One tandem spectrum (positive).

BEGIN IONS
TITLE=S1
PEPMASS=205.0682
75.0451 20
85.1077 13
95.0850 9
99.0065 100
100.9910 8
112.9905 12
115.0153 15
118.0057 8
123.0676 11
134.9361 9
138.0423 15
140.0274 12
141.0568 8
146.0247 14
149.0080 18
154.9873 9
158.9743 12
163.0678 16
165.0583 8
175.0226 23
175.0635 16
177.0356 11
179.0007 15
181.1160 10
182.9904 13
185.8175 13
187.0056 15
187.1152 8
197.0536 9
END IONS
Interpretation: Losses from the precursor: C2H4 to 177.0356. RT 211 s.

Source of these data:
Acquired on: maXis 4G
Study design: Leaf tissues from one branch of a Bridal Sachet sweet orange plant were sampled for a 3D leaf metabolite mapping experiment. Healthy and HLB (citrus greening)-infected plants were sampled.
Run details: run type: blank
Title: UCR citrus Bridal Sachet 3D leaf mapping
